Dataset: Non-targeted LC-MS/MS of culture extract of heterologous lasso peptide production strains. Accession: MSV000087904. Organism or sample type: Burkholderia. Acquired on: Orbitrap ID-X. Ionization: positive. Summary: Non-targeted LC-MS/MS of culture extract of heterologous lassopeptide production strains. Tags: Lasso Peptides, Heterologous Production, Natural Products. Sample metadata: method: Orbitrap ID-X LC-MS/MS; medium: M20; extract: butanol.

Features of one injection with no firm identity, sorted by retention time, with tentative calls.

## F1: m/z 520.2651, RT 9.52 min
491.7068=56;
422.2896=1000 (C22H41NNaO5+ (H3PO4 lost));
285.0475=40;
285.0089=44;
244.1477=43;
225.9825=42;
210.0743=457 (C8H13NNaO4+);
196.0058=43;
195.0030=83 (C3H9NaO6P+);
89.0598=75 (C4H9O2+)
Annotation: A weak lead: LPS 16:0, C22H44NO9P, [M+Na]+.

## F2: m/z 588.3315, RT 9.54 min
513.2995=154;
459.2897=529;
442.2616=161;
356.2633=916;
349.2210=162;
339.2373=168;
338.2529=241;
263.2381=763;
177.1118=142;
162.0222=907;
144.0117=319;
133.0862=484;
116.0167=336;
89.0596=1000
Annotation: Losses from the precursor: C2H5NO2 to 513.2995, C5H7NO3 to 459.2897. Small ions: 133.0862 C6H13O3+, 89.0596 C4H9O2+.

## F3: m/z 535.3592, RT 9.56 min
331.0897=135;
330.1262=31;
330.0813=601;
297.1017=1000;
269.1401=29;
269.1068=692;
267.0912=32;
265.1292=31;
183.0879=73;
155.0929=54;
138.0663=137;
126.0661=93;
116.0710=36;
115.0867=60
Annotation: Small ions: 155.0929 C6H11N4O+, 138.0663 C6H8N3O+, 126.0661 C5H8N3O+, 115.0867 C5H11N2O+.

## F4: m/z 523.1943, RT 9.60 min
523.1933=1000 (C27H32NaO9+ (precursor));
437.1221=82;
297.2906=50;
289.1049=338 (C14H18NaO5+);
268.2632=46;
249.1118=142 (C14H17O4+);
163.0387=167 (C9H7O3+);
149.0230=140 (C8H5O3+);
109.1010=45 (C8H13+);
97.1007=51 (C7H13+);
95.0850=159 (C7H11+);
89.0592=46 (C4H9O2+);
83.0851=43 (C6H11+);
81.0695=114 (C6H9+)
Annotation: Best ion formula, uncertain: C27H32NaO9+.

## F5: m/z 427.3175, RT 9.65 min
427.3197=172 (C23H43N2O5+ (precursor));
335.3088=179;
173.0936=1000;
155.0828=236;
148.0611=150 (C5H10NO4+);
145.0984=272;
130.0508=174 (C5H8NO3+);
128.0715=929 (C6H10NO2+);
127.0873=211 (C6H11N2O+);
116.0713=203 (C5H10NO2+);
114.0557=218 (C5H8NO2+);
99.0922=438 (C5H11N2+);
84.0811=233 (C5H10N+);
70.0655=462 (C4H8N+)
Annotation: C23H43N2O5+; most likely C23H42N2O5 as [M+H]+. No structure assigned. Likely class: Carboxylic acids and derivatives.

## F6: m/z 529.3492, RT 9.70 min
465.3319=1000 (C26H45N2O5+ (CH2O2 + H2O lost));
419.3271=140 (C25H43N2O3+);
211.1075=457 (C10H15N2O3+);
194.0810=137 (C10H12NO3+);
193.0968=112 (C10H13N2O2+);
166.0861=101 (C9H12NO2+);
165.1017=166 (C9H13N2O+);
161.0919=184 (C6H13N2O3+);
150.0910=206 (C9H12NO+);
148.0753=239 (C9H10NO+);
116.0702=218 (C5H10NO2+);
114.0546=165 (C5H8NO2+);
98.0596=209 (C5H8NO+);
96.0440=264 (C5H6NO+)
Annotation: C27H49N2O8+; most likely C27H48N2O8 as [M+H]+. No structure assigned.

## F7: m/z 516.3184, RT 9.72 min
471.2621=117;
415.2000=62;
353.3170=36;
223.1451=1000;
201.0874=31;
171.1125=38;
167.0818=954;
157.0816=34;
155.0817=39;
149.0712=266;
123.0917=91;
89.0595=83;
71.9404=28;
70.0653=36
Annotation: Tentative formulas, best first: C27H42N5O5+ (score 0.10, explains 88%). Small ions: 167.0818 C8H11N2O2+, 123.0917 C7H11N2+, 89.0595 C4H9O2+.

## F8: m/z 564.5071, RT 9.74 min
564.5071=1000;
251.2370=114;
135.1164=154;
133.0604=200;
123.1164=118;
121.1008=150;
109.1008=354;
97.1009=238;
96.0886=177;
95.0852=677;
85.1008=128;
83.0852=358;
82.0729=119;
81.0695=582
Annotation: Small ions: 135.1164 C10H15+, 123.1164 C9H15+, 121.1008 C9H13+, 109.1008 C8H13+, 97.1009 C7H13+, 95.0852 C7H11+, 85.1008 C6H13+, 83.0852 C6H11+, 81.0695 C6H9+.
